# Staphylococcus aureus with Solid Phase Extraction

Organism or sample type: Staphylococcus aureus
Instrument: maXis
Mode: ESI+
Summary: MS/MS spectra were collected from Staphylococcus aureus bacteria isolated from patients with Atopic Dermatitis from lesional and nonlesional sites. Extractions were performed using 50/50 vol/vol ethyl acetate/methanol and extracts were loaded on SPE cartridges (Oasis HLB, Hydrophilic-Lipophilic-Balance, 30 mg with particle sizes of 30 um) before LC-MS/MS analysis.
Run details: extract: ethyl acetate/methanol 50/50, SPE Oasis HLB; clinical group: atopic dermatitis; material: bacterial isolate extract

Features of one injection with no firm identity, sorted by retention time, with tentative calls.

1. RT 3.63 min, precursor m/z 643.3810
strong (>30%): 643.3787 [C33H51N6O7+ (precursor)] 489.3012 399.2083 342.2379 284.1424
medium (5-30%): 641.3228 597.3429 [C31H45N6O6+ (loss of C2H6O)] 560.3212 [C32H42N5O4+ (loss of CH9NO3)] 530.3029 [C32H40N3O4+] 489.2238 485.3071 479.2716 454.2276 440.2213 [C24H30N3O5+] 398.9571 395.1858 [C24H27O5+] 387.1339 385.4050 377.2188 376.2130 366.2118 [C17H28N5O4+] 360.1964 360.1629 [C17H22N5O4+] 344.6621 343.2495 331.2262 325.1443 324.2141 302.1561 285.1412 266.0978 240.0953 215.1196 [C13H15N2O+] 212.1226 [C6H18N3O5+] 183.1542 172.9669
Assignment: Ion formula probably C33H51N6O7+. The call may need more than this one scan. (p = 0.60)

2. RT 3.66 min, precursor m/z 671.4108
strong (>30%): 671.4080 [C35H55N6O7+ (precursor)] 473.2772 [C25H37N4O5+]
medium (5-30%): 474.2727 [C24H36N5O5+] 473.1371 376.2240 361.1787 279.1666 245.1194 195.1103
weak (<5%): 665.9319 637.2917 624.1422 473.1855 435.2314 394.2580 377.2322 342.1890 334.2038 280.1652 263.1397 199.1478 [C15H19+] 184.1111 171.1474 [C9H19N2O+] 167.1147
Assignment: [M+H]+ of C35H54N6O7; a weak lead is CC(C)CC(NC(=O)C(Cc1ccccc1)NC(=O)C1CCCN1C(=O)C1CCCN1C(=O)C(NC(=O)C(N)C(C)C)C(C)C)C(=O)O or something close to it. A better scan would help confirm this. (p = 0.53).
Chance of each structure for C35H54N6O7 [M+H]+: CC(C)CC(NC(=O)C(Cc1ccccc1)NC(=O)C1CCCN1C(=O)C1CCCN1C(=O)C(NC(=O)C(N)C(C)C)C(C)C)C(=O)O, p=53%; CCC(C)C(NC(=O)C(Cc1ccccc1)NC(=O)C1CCCN1C(=O)C1CCCN1C(=O)C(NC(=O)C(N)C(C)C)C(C)C)C(=O)O (in silico), p=4%; not listed, p=43%

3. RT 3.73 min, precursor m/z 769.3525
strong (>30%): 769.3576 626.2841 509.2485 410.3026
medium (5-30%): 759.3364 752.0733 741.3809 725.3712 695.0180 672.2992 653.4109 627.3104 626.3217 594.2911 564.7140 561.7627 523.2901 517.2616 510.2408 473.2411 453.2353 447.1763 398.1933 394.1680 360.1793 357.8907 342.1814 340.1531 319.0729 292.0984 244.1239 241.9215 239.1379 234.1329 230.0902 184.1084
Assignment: Ion C39H50N6NaO9+, likely [M+Na]+ of C39H50N6O9; structure open. This ion alone may not settle the call. (p = 0.77)

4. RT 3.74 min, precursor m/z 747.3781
strong (>30%): 633.3085 632.3149 469.2364 376.1877 262.1281 261.1250 233.1313 [C18H17+]
medium (5-30%): 744.9428 698.1599 679.2494 659.0566 634.3171 629.5345 500.2543 489.2630 469.1854 436.2315 420.7511 411.2316 377.1880 373.1872 372.2178 372.1426 341.1950 319.1894 308.2029 279.1387 262.1993 245.1235 [C9H17N4O4+] 236.1527 234.1365 228.1333 [C10H18N3O3+] 217.1261 212.1232 [C6H18N3O5+] 184.0793 183.1527
Assignment: Ion formula probably C39H51N6O9+. A better scan would help confirm this. (p = 0.66).
Chance of each structure for C39H50N6O9 [M+H]+: CC(C)CC(NC(=O)C(Cc1ccccc1)NC(=O)C1CCC(=O)N1)C(=O)N1CCCC1C(=O)NC(Cc1ccc(O)cc1)C(=O)N1CCCC1C(=O)O (in silico), p=11%; not listed, p=89%

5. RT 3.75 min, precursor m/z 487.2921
strong (>30%): 487.2935 [C26H39N4O5+ (precursor)] 229.1370 215.1387 [C10H19N2O3+] 188.1401
medium (5-30%): 469.2789 [C26H37N4O4+ (loss of H2O)] 427.0911 375.2359 [C20H31N4O3+] 375.1914 374.2007 366.1345 359.0321 328.1907 [C20H26NO3+] 299.1712 273.1644 272.1534 255.1314 [C12H19N2O4+] 245.1678 238.0694 [C11H12NO5+] 216.1264 205.0144 183.1538 174.0996 155.1246 153.0662 [C7H9N2O2+] 151.0473
Assignment: Ion C26H39N4O5+, likely [M+H]+ of C26H38N4O5; structure open. A better scan would help confirm this. (p = 0.73)

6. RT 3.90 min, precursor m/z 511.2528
strong (>30%): 283.1140 [C14H19O6+] 255.1163 [C20H15+] 227.1166 [C14H15N2O+]
medium (5-30%): 494.2975 467.2188 [C26H31N2O6+ (loss of CH4N2)] 465.2539 456.2609 449.9716 380.1545 310.1700 287.2777 286.1747 [C13H24N3O4+] 284.1100 [C13H18NO6+] 283.1812 [C18H23N2O+] 259.1596 256.1206 229.1543 [C11H21N2O3+] 229.1315 [C14H17N2O+] 228.1172 155.0087 [C5H3N2O4+] 131.0072 [C3H3N2O4+]
weak (<5%): 373.9944 228.1491 [C14H18N3+]
Assignment: Ion C27H35N4O6+, likely [M+H]+ of C27H34N4O6; structure open. A better scan would help confirm this. (p = 0.90)

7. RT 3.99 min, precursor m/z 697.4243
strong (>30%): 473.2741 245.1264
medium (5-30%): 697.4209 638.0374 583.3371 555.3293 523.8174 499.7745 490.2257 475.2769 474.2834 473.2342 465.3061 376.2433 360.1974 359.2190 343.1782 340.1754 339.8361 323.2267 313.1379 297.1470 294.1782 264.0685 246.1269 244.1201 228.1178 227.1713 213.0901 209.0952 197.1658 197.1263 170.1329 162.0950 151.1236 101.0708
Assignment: Fragments with one fitting formula: 151.1236 C9H15N2+, 101.0708 C4H9N2O+.

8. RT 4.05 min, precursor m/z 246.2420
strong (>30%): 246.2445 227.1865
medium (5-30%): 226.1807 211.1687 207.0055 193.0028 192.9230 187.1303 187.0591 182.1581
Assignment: Ion formula probably C14H32NO2+. A better scan would help confirm this. Much of the strong signal is not assigned to this ion.

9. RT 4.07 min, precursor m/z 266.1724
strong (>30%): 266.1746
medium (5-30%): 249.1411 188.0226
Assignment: Composition C13H25NNaO3+; not identified further. This ion alone may not settle the call.

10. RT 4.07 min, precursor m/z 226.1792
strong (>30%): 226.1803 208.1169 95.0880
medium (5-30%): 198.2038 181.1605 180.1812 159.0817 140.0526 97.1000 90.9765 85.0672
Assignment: Ion formula probably C13H24NO2+. This ion alone may not settle the call. Much of the strong signal is not assigned to this ion.

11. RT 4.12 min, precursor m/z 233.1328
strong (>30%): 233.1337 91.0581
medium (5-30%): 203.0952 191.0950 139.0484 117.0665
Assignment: Composition C18H17+; not identified further. A better scan would help confirm this.

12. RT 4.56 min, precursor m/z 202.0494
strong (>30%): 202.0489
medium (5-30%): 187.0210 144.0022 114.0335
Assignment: Ion formula probably C11H8NO3+.

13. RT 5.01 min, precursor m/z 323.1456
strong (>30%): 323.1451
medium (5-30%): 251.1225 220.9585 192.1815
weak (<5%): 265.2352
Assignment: Ion formula probably C15H24NaO6+. A better scan would help confirm this.

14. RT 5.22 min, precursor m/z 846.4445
strong (>30%): 437.1933 432.2412 415.2115
medium (5-30%): 433.2477 [C32H33O+] 417.2190 [C31H29O+] 416.2093 281.1387 [C15H21O5+] 135.0794 [C9H11O+] 119.0860 [C9H11+]
Assignment: Ion formula probably C48H64NO12+. This ion alone may not settle the call. (p = 0.69)

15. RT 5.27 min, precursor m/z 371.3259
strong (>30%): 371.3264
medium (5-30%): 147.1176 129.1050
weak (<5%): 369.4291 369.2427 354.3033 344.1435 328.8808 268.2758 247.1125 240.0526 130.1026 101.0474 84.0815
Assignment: Ion formula probably C21H43N2O3+.

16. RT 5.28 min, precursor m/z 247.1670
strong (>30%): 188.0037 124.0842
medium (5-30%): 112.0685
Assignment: Ion formula probably C16H23O2+. A better scan would help confirm this. Much of the strong signal is not assigned to this ion.
